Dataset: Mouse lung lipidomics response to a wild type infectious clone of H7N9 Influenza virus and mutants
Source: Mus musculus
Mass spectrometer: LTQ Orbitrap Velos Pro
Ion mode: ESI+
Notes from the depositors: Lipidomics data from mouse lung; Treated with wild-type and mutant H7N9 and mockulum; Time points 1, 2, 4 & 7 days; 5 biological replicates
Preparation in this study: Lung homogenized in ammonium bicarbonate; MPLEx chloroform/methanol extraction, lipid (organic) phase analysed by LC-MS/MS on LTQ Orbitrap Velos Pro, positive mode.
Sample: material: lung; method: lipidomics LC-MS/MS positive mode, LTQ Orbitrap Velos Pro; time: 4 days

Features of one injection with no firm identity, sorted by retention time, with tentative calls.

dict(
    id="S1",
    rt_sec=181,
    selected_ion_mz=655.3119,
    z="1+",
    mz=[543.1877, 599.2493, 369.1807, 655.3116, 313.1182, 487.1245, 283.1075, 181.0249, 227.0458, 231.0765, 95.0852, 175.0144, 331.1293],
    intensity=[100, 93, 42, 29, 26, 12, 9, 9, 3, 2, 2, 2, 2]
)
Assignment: Losses from the precursor: C4H8 to 599.2493. Candidate ion formulas, none certain: C40H44N2NaO5+ (100% of fragment height).

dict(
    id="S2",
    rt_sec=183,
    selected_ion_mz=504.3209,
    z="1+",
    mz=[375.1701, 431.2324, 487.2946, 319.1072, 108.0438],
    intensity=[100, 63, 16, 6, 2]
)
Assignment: Ion formula probably C29H47NO4P+. Confidence 0.59.
Annotated peaks: 319.1072: C17H20O4P+; 375.1701: C21H28O4P+; 431.2324: C25H36O4P+; 487.2946: C29H44O4P+
Chance of each structure for C29H43O4P [M+NH4]+: CC(C)(C)c1cc2c(c(C(C)(C)C)c1)OP(=O)(O)Oc1c(cc(C(C)(C)C)cc1C(C)(C)C)C2: 29%; something else: 71%

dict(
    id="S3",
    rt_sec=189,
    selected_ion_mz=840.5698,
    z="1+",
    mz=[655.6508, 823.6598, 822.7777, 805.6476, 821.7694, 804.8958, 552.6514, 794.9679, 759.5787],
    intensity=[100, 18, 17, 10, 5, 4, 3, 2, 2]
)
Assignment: Ion formula probably C46H83NO10P+. Some main peaks are unassigned, so the spectrum may be mixed.

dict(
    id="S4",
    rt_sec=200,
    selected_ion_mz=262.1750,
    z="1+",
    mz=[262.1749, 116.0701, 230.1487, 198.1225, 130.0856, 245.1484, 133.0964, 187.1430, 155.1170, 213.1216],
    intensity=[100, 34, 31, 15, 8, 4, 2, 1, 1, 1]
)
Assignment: C11H24N3O4+; most likely C11H23N3O4 as [M+H]+. No structure assigned. Class: Carboxylic acids and derivatives. Confidence 0.88.
Annotated peaks: 116.0701: C5H10NO2+; 130.0856: C6H12NO2+; 133.0964: C5H13N2O2+; 198.1225: C9H16N3O2+; 230.1487: C10H20N3O3+; 245.1484: C11H21N2O4+; 262.1749: C11H24N3O4+ (precursor)
Chance of each structure for C11H23N3O4 [M+H]+: COC(=O)NCCCCNCCCNC(=O)OC (in silico): 22%; something else: 78%

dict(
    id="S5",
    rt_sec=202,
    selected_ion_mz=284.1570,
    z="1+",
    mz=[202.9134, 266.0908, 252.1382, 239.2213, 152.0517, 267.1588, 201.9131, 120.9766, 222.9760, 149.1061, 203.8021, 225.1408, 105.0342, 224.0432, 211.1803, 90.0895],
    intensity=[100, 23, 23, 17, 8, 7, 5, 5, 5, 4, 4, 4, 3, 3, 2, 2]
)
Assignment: Ion formula probably C11H23N3NaO4+. Another ion of the same compound would help confirm this. Some main peaks are unassigned, so the spectrum may be mixed.

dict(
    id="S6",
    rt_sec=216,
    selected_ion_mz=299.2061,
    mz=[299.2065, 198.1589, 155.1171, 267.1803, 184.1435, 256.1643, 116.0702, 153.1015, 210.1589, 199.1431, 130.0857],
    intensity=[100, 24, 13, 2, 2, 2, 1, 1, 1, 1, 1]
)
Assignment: Losses from the precursor: CH4O to 267.1803. Candidate ion formulas, none certain: C14H27N4O3+ (100% of fragment height). Top candidate: [M+H]+ of C14H26N4O3. Assuming C14H27N4O3+: fragment formulas: 267.1803 C13H23N4O2+, 256.1643 C12H22N3O3+, 210.1589 C11H20N3O+, 198.1589 C10H20N3O+, 184.1435 C9H18N3O+, 155.1171 C8H15N2O+, 153.1015 C8H13N2O+, 116.0702 C5H10NO2+.

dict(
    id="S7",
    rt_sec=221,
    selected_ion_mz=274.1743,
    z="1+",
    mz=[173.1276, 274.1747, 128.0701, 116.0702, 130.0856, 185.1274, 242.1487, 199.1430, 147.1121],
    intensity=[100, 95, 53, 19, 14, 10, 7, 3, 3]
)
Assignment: Ion formula probably C12H24N3O4+. Confidence 0.80.
Annotated peaks: 116.0702: C5H10NO2+; 128.0701: C6H10NO2+; 130.0856: C6H12NO2+; 173.1276: C8H17N2O2+; 185.1274: C9H17N2O2+; 242.1487: C11H20N3O3+; 274.1747: C12H24N3O4+ (precursor)

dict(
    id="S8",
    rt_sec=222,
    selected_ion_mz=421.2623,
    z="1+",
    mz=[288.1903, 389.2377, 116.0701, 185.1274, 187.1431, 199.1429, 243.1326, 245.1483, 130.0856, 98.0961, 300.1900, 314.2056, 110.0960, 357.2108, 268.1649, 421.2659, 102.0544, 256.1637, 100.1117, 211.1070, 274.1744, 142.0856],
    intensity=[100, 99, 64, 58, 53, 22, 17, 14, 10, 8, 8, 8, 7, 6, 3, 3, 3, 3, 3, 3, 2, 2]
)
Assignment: Losses from the precursor: CH4O to 389.2377. Small ions: 130.0856 C6H12NO2+, 116.0701 C5H10NO2+, 110.0960 C7H12N+, 98.0961 C6H12N+. Candidate ion formulas, none certain: C18H37N4O7+ (100% of fragment height).

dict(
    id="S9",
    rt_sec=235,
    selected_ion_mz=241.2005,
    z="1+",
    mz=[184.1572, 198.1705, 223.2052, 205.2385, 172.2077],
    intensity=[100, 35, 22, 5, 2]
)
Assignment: Ion formula probably C12H25N4O+. Another ion of the same compound would help confirm this.

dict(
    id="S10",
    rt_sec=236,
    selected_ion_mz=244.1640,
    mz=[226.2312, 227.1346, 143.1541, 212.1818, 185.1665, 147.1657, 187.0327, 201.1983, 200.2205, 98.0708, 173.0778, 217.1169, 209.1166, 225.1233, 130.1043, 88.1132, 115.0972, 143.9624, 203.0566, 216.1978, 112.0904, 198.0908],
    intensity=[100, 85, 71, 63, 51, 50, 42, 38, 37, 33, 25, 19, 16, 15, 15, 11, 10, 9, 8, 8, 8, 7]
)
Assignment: Ion formula probably C11H22N3O3+. Another ion of the same compound would help confirm this. Some main peaks are unassigned, so the spectrum may be mixed.

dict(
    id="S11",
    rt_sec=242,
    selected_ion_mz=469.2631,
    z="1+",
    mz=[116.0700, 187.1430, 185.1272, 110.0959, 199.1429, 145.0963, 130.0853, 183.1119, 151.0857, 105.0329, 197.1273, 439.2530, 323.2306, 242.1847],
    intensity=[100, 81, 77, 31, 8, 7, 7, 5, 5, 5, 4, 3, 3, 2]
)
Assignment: Small ions: 145.0963 C6H13N2O2+, 130.0853 C6H12NO2+, 116.0700 C5H10NO2+, 110.0959 C7H12N+. Candidate ion formulas, none certain: C22H37N4O7+ (98% of fragment height).

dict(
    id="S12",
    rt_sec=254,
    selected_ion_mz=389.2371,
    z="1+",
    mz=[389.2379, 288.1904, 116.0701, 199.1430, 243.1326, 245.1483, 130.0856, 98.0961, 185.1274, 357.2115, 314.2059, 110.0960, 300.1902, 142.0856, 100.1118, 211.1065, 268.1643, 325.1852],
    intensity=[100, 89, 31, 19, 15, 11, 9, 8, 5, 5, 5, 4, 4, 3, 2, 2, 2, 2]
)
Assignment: Candidate ion formulas, none certain: C17H33N4O6+ (100% of fragment height). Top candidate: [M+H]+ of C17H32N4O6. Assuming C17H33N4O6+: assigned ions: 357.2115 C16H29N4O5+, 314.2059 C15H28N3O4+, 300.1902 C14H26N3O4+, 288.1904 C13H26N3O4+, 245.1483 C11H21N2O4+, 243.1326 C11H19N2O4+, 199.1430 C10H19N2O2+, 185.1274 C9H17N2O2+, 130.0856 C6H12NO2+, 116.0701 C5H10NO2+, 110.0960 C7H12N+, 98.0961 C6H12N+.

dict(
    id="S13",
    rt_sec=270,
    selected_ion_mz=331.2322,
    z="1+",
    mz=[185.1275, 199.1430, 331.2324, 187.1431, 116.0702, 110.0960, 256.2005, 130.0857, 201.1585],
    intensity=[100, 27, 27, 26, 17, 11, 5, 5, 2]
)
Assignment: Candidate ion formulas, none certain: C15H31N4O4+ (100% of fragment height). Top candidate: [M+H]+ of C15H30N4O4. Assuming C15H31N4O4+: fragment formulas: 256.2005 C13H26N3O2+, 199.1430 C10H19N2O2+, 187.1431 C9H19N2O2+, 185.1275 C9H17N2O2+, 130.0857 C6H12NO2+, 116.0702 C5H10NO2+, 110.0960 C7H12N+.

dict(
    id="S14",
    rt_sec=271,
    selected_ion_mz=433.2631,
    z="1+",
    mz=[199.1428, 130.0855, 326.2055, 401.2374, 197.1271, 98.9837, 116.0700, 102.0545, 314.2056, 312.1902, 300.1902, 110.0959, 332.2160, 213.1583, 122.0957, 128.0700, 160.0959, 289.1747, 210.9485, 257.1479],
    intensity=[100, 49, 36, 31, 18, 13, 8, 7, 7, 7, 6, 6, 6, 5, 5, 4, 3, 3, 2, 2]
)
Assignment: Losses from the precursor: CH4O to 401.2374. Small ions: 130.0855 C6H12NO2+, 116.0700 C5H10NO2+, 110.0959 C7H12N+, 102.0545 C4H8NO2+. Candidate ion formulas, none certain: C19H37N4O7+ (92% of fragment height).

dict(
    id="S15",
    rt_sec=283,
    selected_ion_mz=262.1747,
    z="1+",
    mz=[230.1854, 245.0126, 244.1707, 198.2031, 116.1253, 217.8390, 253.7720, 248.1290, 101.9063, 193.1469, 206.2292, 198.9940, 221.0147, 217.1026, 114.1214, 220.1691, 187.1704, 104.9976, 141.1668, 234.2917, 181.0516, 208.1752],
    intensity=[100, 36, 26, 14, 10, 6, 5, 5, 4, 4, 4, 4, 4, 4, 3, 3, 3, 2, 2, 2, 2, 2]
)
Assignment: Ion formula probably C11H24N3O4+. A better scan would help confirm this.
